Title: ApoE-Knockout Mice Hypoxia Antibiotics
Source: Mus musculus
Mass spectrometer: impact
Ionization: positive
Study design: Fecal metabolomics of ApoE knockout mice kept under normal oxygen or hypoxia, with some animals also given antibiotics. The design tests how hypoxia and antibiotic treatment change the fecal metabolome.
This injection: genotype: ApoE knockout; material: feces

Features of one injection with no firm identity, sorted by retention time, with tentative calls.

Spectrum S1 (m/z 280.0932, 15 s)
mz[86.093]=85
mz[104.108]=516 "C5H14NO+"
mz[115.039]=57 "C5H7O3+"
mz[146.985]=78 "C4H4O4P+"
mz[151.060]=57
mz[155.032]=62
mz[176.992]=92 "C3H7NaO5P+"
mz[201.041]=129
mz[221.020]=999 "C5H11NaO6P+ loss of C3H9N"
mz[222.025]=133
Interpretation: Tentatively Glycero-3-phosphocholine, C[N+](C)(C)CCOP(=O)([O-])OCC(O)CO (C8H20NO6P, [M+Na]+). Class: Glycerophospholipids.
Ranked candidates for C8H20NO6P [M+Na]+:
- Glycero-3-phosphocholine, C[N+](C)(C)CCOP(=O)([O-])OCC(O)CO: 0.63
- beta-glycerylphosphocholine, C[N+](C)(C)CCOP(=O)([O-])OC(CO)CO: 0.09
- none of these: 0.28

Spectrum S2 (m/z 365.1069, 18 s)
mz[90.978]=79
mz[158.964]=145
mz[160.037]=82
mz[162.043]=77
mz[178.950]=67
mz[185.043]=264 "C6H10NaO5+"
mz[203.055]=999 "C8H11O6+"
mz[204.060]=125
mz[221.022]=93
mz[365.105]=798 "C12H22NaO11+ precursor"
Interpretation: Best ion formula, uncertain: C12H22NaO11+. Class: Organooxygen compounds.

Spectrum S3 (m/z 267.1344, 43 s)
mz[93.071]=104 "C7H9+"
mz[94.080]=65
mz[103.053]=242 "C8H7+"
mz[104.057]=109
mz[107.052]=62
mz[110.072]=151
mz[120.081]=999 "C8H10N+"
mz[121.082]=73
mz[122.073]=182 "C8H10O+•"
mz[123.072]=74
Interpretation: C13H19N2O4+; most likely C13H18N2O4 as [M+H]+. No structure assigned. Class: Carboxylic acids and derivatives.

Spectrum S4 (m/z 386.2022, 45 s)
mz[98.023]=165 "C4H4NO2+"
mz[110.072]=192 "C5H8N3+"
mz[120.083]=128
mz[127.086]=206 "C6H11N2O+"
mz[141.103]=462 "C7H13N2O+"
mz[169.099]=314
mz[173.092]=708 "C7H13N2O3+"
mz[186.124]=999 "C8H16N3O2+"
mz[187.106]=134
mz[197.127]=128 "C8H15N5O+•"
Interpretation: C16H28N5O6+; most likely C16H27N5O6 as [M+H]+. No structure assigned. This scan alone may not settle the call.
Ranked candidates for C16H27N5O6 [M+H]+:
- CC(C)C(NC(=O)C(N)CC(N)=O)C(=O)N1CCCC1C(=O)NCC(=O)O (in silico): 0.17
- none of these: 0.83

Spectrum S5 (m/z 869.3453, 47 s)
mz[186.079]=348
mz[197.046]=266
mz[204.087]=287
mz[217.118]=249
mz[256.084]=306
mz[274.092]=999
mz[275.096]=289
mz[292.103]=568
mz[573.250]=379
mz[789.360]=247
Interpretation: Formula: undetermined. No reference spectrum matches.

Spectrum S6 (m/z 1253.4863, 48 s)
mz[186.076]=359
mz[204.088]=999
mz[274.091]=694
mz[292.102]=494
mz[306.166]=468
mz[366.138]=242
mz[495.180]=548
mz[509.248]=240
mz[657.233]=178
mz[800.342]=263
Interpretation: Formula: undetermined. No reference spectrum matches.

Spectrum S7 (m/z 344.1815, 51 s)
mz[84.045]=281 "C4H6NO+"
mz[102.055]=357 "C4H8NO2+"
mz[116.070]=728 "C5H10NO2+"
mz[128.047]=609 "C4H6N3O2+"
mz[172.071]=443 "C6H10N3O3+"
mz[181.063]=495 "C11H7N3+•"
mz[181.098]=999 "C9H13N2O2+"
mz[201.127]=273
mz[209.095]=315 "C13H11N3+•"
mz[215.139]=504 "C10H19N2O3+"
Interpretation: Best ion formula, uncertain: C15H26N3O6+. This scan alone may not settle the call.
Ranked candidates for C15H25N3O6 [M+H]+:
- Glu-Val-Pro, CC(C)C(NC(=O)C(N)CCC(=O)O)C(=O)N1CCCC1C(=O)O: 0.15
- Glu-Pro-Val, CC(C)C(NC(=O)C1CCCN1C(=O)C(N)CCC(=O)O)C(=O)O: 0.04
- Asp-Ile-Pro, CCC(C)C(NC(=O)C(N)CC(=O)O)C(=O)N1CCCC1C(=O)O: 0.03
- none of these: 0.78

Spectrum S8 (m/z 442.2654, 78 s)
mz[116.070]=284 "C5H10NO2+"
mz[126.055]=328 "C6H8NO2+"
mz[147.076]=239 "C5H11N2O3+"
mz[185.168]=245
mz[197.045]=252 "C9H9O5+"
mz[200.139]=323 "C9H18N3O2+"
mz[213.087]=416 "C9H13N2O4+"
mz[213.125]=427 "C10H17N2O3+"
mz[230.115]=999
mz[244.128]=297
Interpretation: Best ion formula, uncertain: C20H36N5O6+.

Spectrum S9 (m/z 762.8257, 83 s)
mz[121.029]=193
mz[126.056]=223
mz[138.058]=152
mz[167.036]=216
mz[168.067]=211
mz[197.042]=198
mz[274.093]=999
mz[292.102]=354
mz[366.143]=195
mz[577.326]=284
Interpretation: Small ions: 168.067 C8H10NO3+, 126.056 C6H8NO2+. Formula: undetermined. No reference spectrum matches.

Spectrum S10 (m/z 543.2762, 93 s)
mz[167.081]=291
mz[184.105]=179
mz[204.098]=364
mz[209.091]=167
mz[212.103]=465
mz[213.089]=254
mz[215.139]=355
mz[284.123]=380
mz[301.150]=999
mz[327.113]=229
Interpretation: Formula: undetermined. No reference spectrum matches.

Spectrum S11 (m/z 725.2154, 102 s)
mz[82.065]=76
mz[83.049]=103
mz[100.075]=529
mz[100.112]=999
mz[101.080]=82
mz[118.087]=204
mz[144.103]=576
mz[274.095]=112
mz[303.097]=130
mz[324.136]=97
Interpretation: Small ions: 118.087 C5H12NO2+, 100.112 C6H14N+, 82.065 C5H8N+. Formula: undetermined. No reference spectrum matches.

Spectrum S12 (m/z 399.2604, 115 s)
mz[116.071]=218 "C5H10NO2+"
mz[120.080]=109
mz[143.118]=316 "C7H15N2O+"
mz[160.043]=104
mz[183.150]=312 "C10H19N2O+"
mz[215.140]=99 "C10H19N2O3+"
mz[216.139]=111 "C14H18NO+"
mz[222.136]=114 "C12H18N2O2+•"
mz[229.155]=999 "C11H21N2O3+"
mz[230.160]=149
Interpretation: C19H35N4O5+; most likely C19H34N4O5 as [M+H]+. No structure assigned. This scan alone may not settle the call.
Ranked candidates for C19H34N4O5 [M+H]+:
- CCC(C)C(NC(=O)C1CCCN1C(=O)C(NC(=O)C(C)N)C(C)C)C(=O)O: 0.18
- CCC(C)C(NC(=O)C1CCCN1C(=O)C(NC(=O)CN)C(C)CC)C(=O)O (in silico): 0.03
- CCC(C)C(NC(=O)C1CCCN1C(=O)C(CC(C)C)NC(=O)CN)C(=O)O (in silico): 0.03
- none of these: 0.76

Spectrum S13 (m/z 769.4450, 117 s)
mz[171.115]=122
mz[183.150]=122 "C10H19N2O+"
mz[203.103]=999
mz[204.108]=179
mz[211.144]=201 "C11H19N2O2+"
mz[240.134]=274
mz[258.146]=166
mz[339.201]=141
mz[413.240]=310
mz[769.446]=117 "C35H61N8O11+ precursor"
Interpretation: Best ion formula, uncertain: C35H61N8O11+.

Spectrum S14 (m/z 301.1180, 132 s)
mz[198.080]=215 "C12H10N2O+•"
mz[200.111]=182
mz[210.096]=227
mz[211.090]=186
mz[212.095]=450 "C13H12N2O+•"
mz[227.077]=210
mz[227.117]=782 "C14H15N2O+ loss of C2H2O3"
mz[240.088]=281
mz[241.099]=365 "C14H13N2O2+ loss of C2H4O2"
mz[255.113]=999 "C15H15N2O2+ loss of CH2O2"
Interpretation: C16H17N2O4+; most likely C16H16N2O4 as [M+H]+. No structure assigned.

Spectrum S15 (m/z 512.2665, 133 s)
mz[126.022]=498 "C2H8NO3S+"
mz[199.149]=293 "C15H19+"
mz[208.064]=276 "C7H14NO4S+"
mz[209.133]=316 "C16H17+"
mz[213.165]=237 "C16H21+"
mz[227.143]=381 "C16H19O+"
mz[227.180]=155 "C17H23+"
mz[319.242]=389 "C24H31+"
mz[337.252]=798 "C24H33O+"
mz[462.266]=999
Interpretation: Best ion formula, uncertain: C26H42NO7S+.
